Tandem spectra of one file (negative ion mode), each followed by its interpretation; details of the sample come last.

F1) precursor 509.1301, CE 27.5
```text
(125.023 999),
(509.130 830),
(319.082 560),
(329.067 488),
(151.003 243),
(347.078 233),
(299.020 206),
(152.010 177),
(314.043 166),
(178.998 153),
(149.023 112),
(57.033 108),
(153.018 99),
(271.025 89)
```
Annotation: C23H25O13-; most likely C23H26O13 as [M-H]-. No structure assigned.

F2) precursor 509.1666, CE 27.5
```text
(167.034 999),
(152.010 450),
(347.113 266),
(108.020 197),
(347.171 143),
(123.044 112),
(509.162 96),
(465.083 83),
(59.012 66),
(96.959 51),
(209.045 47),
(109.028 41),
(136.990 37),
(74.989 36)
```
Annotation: Mass differences fit C6H10O5 to 347.113. Fragments with one fitting formula: 108.020 C4H2N3O-.

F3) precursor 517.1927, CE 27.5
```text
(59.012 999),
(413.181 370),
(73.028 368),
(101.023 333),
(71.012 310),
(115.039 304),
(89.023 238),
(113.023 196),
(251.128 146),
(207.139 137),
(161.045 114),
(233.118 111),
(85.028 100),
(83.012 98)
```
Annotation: C23H33O13-; most likely C23H34O13 as [M-H]-. No structure assigned.

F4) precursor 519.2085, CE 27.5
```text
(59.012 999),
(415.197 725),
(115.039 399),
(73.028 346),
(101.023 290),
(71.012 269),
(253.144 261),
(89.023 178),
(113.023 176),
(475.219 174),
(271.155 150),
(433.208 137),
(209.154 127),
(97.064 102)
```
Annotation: Mass differences fit CO2 to 475.219, C3H2O3 to 433.208.

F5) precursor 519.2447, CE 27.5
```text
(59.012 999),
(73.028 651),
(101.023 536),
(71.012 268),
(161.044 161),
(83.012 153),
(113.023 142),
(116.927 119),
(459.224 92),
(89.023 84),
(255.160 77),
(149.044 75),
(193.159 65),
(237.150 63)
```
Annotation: Tentative composition C24H39O12-. This spectrum alone may not be enough to confirm it.

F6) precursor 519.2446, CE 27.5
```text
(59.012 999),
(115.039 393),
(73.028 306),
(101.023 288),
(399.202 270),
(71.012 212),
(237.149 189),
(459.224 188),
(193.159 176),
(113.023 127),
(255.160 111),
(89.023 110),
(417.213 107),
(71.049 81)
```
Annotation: Tentative composition C24H39O12-. This spectrum alone may not be enough to confirm it.

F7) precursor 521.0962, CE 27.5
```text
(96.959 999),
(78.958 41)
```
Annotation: Reads as inorganic or metal-containing ion. (p = 0.80).

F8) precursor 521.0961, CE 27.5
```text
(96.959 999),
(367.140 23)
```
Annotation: Reads as inorganic or metal-containing ion. (p = 0.80).

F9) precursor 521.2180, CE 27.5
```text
(101.023 999),
(419.187 752) [C26H27O5-],
(291.066 285) [C18H11O4-],
(292.074 167) [C18H12O4-•],
(521.220 99) [C30H33O8- precursor],
(376.132 90),
(366.111 73),
(461.241 63),
(334.122 51),
(420.191 37),
(59.012 34),
(152.011 30),
(263.072 30),
(277.050 25)
```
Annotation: Tentative composition C30H33O8-. (p = 0.77).

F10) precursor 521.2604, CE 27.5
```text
(461.240 999) [C22H37O10-],
(315.182 301) [C16H27O6-],
(101.023 273),
(59.012 249),
(71.012 227),
(161.045 164),
(85.028 121),
(113.023 114),
(73.028 109),
(83.012 68),
(462.243 54),
(99.007 37),
(159.029 32),
(89.023 27)
```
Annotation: Tentative composition C24H41O12-. This spectrum alone may not be enough to confirm it. (p = 0.75).

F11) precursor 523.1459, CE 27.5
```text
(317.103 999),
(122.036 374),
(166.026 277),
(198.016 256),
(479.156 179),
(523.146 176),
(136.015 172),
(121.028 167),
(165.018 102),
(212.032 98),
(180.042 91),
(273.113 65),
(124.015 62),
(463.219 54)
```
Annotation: Mass differences fit CO2 to 479.156. Fragments with one fitting formula: 166.026 C6H4N3O3-, 122.036 C5H4N3O-.

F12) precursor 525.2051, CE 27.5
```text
(244.110 999) [C15H16O3-•],
(489.229 354) [C30H33O6-],
(245.118 311) [C15H17O3-],
(201.055 110),
(217.123 98) [C14H17O2-],
(59.012 80),
(405.171 74) [C25H25O5-],
(404.163 57),
(445.241 52),
(161.060 32),
(173.060 31),
(243.101 30),
(259.098 30),
(123.044 24)
```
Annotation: Tentative composition C30H34ClO6-. (p = 0.78).

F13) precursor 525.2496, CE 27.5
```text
(525.249 999) [C30H37O8- precursor],
(244.110 455) [C15H16O3-•],
(217.123 359) [C14H17O2-],
(201.055 274) [C12H9O3-],
(245.118 253) [C15H17O3-],
(233.118 169) [C14H17O3-],
(59.012 120),
(159.044 114),
(317.140 104) [C18H21O5-],
(261.113 103) [C15H17O4-],
(215.107 98),
(123.044 94),
(489.228 86) [C30H33O6-],
(287.130 75) [C17H19O4-]
```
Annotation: Tentative composition C30H37O8-. (p = 0.61).

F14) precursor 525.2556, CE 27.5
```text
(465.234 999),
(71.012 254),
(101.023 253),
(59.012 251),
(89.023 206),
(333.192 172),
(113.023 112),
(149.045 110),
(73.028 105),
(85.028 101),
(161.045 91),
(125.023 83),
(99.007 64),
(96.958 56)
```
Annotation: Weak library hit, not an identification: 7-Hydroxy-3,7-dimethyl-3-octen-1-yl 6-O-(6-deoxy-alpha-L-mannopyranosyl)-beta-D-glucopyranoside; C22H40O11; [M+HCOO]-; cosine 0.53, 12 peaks. Mass differences fit C2H4O2 to 465.234.

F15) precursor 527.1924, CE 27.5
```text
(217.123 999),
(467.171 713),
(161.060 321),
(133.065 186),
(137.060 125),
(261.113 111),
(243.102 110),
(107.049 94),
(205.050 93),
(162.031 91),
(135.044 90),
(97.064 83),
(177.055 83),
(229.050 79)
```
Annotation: Mass differences fit C2H4O2 to 467.171.

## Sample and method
Organism listed for the study: Ginkgo biloba
Instrument: Q Exactive
Study: Reference metabolome of Ginkgo biloba, several tissues, redundant spectra removed
